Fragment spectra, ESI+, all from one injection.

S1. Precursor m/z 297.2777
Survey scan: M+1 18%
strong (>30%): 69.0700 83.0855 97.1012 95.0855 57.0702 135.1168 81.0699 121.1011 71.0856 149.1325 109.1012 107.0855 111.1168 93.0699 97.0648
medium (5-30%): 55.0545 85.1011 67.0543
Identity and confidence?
Main product ions: 83.0855 C6H11+, 69.0700 C5H9+. A weak lead: FA 18:1 methyl ester, C19H36O2, [M+H]+. Estimated probability 0.65. tR 239 s.

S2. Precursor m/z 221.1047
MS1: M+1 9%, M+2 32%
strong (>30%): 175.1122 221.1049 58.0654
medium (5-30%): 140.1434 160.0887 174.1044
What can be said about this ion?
By mass alone: 140.1434 C9H18N+, 58.0654 C3H8N+. Ranked ion formulas (unconfirmed): C9H18ClN2O2+, score 0.18. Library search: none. tR 277 s.

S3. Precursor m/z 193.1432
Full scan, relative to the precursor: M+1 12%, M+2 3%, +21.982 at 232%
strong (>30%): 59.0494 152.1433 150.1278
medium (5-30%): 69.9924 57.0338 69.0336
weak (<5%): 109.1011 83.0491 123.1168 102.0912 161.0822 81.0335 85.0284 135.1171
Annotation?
Fragments: 69.0336 C4H5O+, 59.0494 C3H7O+, 57.0338 C3H5O+. Ion C9H21O4+, likely [M+H]+ of C9H20O4; structure open. Likely class: Organooxygen compounds. Estimated probability 0.72. tR 300 s.
Chance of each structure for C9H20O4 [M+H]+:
  2-[2-(2-hydroxypropoxy)propoxy]propan-1-ol, CC(O)COC(C)COC(C)CO (12%)
  3-[3-(3-hydroxypropoxy)propoxy]propan-1-ol, OCCCOCCCOCCCO (5%)
  something else (83%)

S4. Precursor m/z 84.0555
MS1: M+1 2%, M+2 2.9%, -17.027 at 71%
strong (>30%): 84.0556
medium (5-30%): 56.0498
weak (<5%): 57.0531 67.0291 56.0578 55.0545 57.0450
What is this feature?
Precursor loses NH3 to 67.0291. Ion C3H6N3+, likely [M+H]+ of C3H5N3; structure open. tR 246 s.

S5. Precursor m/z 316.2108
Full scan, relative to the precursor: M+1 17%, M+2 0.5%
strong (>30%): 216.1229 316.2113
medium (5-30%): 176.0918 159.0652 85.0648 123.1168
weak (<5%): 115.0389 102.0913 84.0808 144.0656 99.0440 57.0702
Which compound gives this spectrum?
Fragments: 216.1229 C10H18NO4+, 176.0918 C7H14NO4+, 159.0652 C7H11O4+, 85.0648 C5H9O+. [M+H]+ of C16H29NO5; best candidate, uncertain: COC(=O)CCC(=O)OCCN1C(C)(C)CC(O)CC1(C)C. Estimated probability 0.66. tR 295 s.
Chance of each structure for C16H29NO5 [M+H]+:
  COC(=O)CCC(=O)OCCN1C(C)(C)CC(O)CC1(C)C (66%)
  C=C(CC(=O)OC)OOCCN1C(C)(C)CC(O)CC1(C)C (6%)
  COC(=O)CCC(=O)OCCN1C(C)(C)CCC(O)C1(C)C (3%)
  something else (25%)

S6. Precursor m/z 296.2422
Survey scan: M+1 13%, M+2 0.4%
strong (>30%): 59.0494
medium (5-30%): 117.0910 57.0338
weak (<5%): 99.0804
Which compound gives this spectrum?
Peaks explained: 117.0910 C6H13O2+, 59.0494 C3H7O+, 57.0338 C3H5O+. Ion C14H34NO5+, likely [M+NH4]+ of C14H30O5; structure open. Estimated probability 0.71. tR 289 s.
Chance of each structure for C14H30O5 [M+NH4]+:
  CCOCC(C)OCC(C)OCC(C)OCC(C)O (27%)
  2-[2-[2-(2-ethoxypropoxy)propoxy]propoxy]propan-1-ol, CCOC(C)COC(C)COC(C)COC(C)CO (8%)
  CCOCCCOCCCOCCCOCCCO (in silico) (3%)
  something else (62%)

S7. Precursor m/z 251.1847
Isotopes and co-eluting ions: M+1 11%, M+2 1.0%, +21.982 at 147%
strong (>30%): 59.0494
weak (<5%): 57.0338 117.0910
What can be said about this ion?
[M+H]+ of C12H26O5; best candidate, uncertain: Tetrapropylene glycol, CC(O)COC(C)COC(C)COC(C)CO. Likely class: Organooxygen compounds. Estimated probability 0.53. tR 277 s.
Chance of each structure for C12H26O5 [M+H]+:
  Tetrapropylene glycol, CC(O)COC(C)COC(C)COC(C)CO (53%)
  CC(O)COCC(C)OC(C)COCC(C)O (7%)
  1-[2-[2-(2-hydroxypropoxy)propoxy]propoxy]propan-2-ol, CC(O)COCC(C)OCC(C)OCC(C)O (6%)
  3-[3-[3-(3-hydroxypropoxy)propoxy]propoxy]propan-1-ol, OCCCOCCCOCCCOCCCO (4%)
  something else (30%)

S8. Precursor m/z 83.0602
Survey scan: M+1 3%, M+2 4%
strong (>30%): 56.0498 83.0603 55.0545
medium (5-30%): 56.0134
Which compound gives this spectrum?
Precursor loses HCN to 56.0498. Ion C4H7N2+, likely [M+H]+ of C4H6N2; structure open. Estimated probability 0.83. tR 241 s.
Chance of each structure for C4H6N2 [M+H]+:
  Fomepizole, Cc1cn[nH]c1 (33%)
  4-methylimidazole, Cc1cnc[nH]1 (5%)
  1-Methylimidazole, Cn1ccnc1 (5%)
  something else (57%)

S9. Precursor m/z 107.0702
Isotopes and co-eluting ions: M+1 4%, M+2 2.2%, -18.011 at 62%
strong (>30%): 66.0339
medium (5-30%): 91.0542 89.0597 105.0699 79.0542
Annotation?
Precursor loses H2O to 89.0597. The ion is C4H11O3+. Some main peaks are unassigned, so the spectrum may be mixed. tR 286 s.

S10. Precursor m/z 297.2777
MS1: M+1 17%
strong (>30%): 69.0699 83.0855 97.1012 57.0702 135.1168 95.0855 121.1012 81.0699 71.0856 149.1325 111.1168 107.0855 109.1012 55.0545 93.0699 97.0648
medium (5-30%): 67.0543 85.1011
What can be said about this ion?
Peaks explained: 97.1012 C7H13+, 83.0855 C6H11+, 69.0699 C5H9+. A weak lead: FA 18:1 methyl ester, C19H36O2, [M+H]+. Estimated probability 0.65. tR 266 s.

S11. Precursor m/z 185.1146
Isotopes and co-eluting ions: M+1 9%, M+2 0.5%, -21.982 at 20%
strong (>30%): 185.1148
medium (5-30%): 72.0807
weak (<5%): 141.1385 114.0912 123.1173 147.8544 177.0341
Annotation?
By mass alone: 114.0912 C6H12NO+. No formula scored well. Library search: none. tR 313 s.

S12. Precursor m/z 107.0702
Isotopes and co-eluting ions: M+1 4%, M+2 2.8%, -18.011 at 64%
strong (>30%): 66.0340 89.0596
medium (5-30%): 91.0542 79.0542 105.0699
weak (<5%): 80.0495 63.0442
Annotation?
Precursor loses H2O to 89.0596. The ion is C4H11O3+. Some main peaks are unassigned, so the spectrum may be mixed. tR 250 s.

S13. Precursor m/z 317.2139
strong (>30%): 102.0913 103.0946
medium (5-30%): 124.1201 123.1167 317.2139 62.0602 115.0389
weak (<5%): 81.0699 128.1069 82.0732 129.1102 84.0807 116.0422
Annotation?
Tentative composition C16H30NO5+. What was isolated is the M+1 isotope of that ion. Estimated probability 0.74. The spectrum may be mixed. tR 304 s.

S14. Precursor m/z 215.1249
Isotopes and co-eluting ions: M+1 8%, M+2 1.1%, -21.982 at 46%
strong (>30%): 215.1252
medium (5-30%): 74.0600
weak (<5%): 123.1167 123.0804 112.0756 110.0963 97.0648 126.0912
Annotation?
Tentative composition C9H20NaO4+. Another ion of the same compound would help confirm this. tR 297 s.

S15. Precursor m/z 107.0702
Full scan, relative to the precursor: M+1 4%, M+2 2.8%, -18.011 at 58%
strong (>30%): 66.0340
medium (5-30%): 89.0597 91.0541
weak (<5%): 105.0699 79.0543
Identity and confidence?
Precursor loses H2O to 89.0597. The ion is C4H11O3+. Some main peaks are unassigned, so the spectrum may be mixed. tR 292 s.

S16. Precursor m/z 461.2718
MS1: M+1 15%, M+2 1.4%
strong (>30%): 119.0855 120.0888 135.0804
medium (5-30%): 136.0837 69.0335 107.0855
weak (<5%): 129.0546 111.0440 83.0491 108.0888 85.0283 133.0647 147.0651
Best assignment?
By mass alone: 135.0804 C9H11O+, 119.0855 C9H11+, 107.0855 C8H11+, 69.0335 C4H5O+. No formula scored well. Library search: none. tR 286 s.

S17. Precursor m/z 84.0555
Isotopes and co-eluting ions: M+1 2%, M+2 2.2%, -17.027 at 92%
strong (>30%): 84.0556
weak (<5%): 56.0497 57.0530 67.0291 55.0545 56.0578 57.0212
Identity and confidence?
Precursor loses NH3 to 67.0291. Ion C3H6N3+, likely [M+H]+ of C3H5N3; structure open. tR 266 s.

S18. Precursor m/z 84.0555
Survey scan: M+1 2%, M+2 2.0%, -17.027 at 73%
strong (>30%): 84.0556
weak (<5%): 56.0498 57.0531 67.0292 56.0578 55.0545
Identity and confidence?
Precursor loses NH3 to 67.0292. Ion C3H6N3+, likely [M+H]+ of C3H5N3; structure open. tR 275 s.

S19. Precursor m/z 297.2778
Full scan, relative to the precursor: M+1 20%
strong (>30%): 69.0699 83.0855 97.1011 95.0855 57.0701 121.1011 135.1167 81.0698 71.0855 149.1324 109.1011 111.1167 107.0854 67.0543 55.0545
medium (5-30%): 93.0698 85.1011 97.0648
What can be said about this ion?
A weak lead: FA 18:1 methyl ester, C19H36O2, [M+H]+. Estimated probability 0.65. tR 257 s.

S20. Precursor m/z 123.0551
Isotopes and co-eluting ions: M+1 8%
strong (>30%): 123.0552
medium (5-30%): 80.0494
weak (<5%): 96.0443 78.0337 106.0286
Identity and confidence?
Precursor loses HCN to 96.0443, HNCO to 80.0494. Assigned ions: 96.0443 C5H6NO+, 80.0494 C5H6N+. [M+H]+ of C6H6N2O, probably Nicotinamide, NC(=O)c1cccnc1. Likely class: Pyridines and derivatives. Estimated probability 0.76. tR 317 s.
Chance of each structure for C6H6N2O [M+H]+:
  Nicotinamide, NC(=O)c1cccnc1 (76%)
  something else (24%)

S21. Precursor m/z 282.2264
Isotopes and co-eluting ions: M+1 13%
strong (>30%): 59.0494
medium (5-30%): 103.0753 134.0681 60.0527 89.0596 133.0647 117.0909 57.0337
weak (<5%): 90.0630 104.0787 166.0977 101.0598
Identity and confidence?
Ion C13H32NO5+, likely [M+NH4]+ of C13H28O5; structure open. Estimated probability 0.78. tR 309 s.

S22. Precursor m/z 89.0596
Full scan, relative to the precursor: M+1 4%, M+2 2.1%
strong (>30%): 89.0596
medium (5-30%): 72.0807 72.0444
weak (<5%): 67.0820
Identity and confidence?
Tentative composition C4H9O2+. tR 287 s.

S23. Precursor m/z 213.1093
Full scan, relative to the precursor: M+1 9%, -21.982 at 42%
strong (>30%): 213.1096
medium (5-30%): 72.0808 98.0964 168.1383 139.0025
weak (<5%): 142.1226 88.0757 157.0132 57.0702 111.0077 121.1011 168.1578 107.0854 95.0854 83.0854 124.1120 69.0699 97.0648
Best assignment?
The ion is C9H18NaO4+. Another ion of the same compound would help confirm this. tR 272 s.

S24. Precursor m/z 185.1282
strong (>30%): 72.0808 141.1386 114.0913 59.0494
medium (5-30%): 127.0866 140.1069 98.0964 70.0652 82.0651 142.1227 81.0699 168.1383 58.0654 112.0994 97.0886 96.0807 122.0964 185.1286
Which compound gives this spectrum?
Precursor loses CO2 to 141.1386. Assigned ions: 141.1386 C8H17N2+, 114.0913 C6H12NO+, 72.0808 C4H10N+. Tentative composition C9H17N2O2+. Estimated probability 0.80. The spectrum may be mixed. tR 279 s.

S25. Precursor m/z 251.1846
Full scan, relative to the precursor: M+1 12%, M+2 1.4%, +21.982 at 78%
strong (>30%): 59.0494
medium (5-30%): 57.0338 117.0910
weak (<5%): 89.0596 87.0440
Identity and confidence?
[M+H]+ of C12H26O5; best candidate, uncertain: Tetrapropylene glycol, CC(O)COC(C)COC(C)COC(C)CO. Likely class: Organooxygen compounds. Estimated probability 0.52. tR 270 s.
Chance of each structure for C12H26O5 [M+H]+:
  Tetrapropylene glycol, CC(O)COC(C)COC(C)COC(C)CO (52%)
  CC(O)COCC(C)OC(C)COCC(C)O (7%)
  1-[2-[2-(2-hydroxypropoxy)propoxy]propoxy]propan-2-ol, CC(O)COCC(C)OCC(C)OCC(C)O (6%)
  3-[3-[3-(3-hydroxypropoxy)propoxy]propoxy]propan-1-ol, OCCCOCCCOCCCOCCCO (4%)
  something else (31%)

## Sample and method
Organism or sample type: Mus musculus
Acquired on: Thermo Exactive Plus Orbitrap
Material: bone marrow-derived macrophages
Treatment: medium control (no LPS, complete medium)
Method: HILIC, positive mode
Genotype: wild type
Time: 9 h
Sample: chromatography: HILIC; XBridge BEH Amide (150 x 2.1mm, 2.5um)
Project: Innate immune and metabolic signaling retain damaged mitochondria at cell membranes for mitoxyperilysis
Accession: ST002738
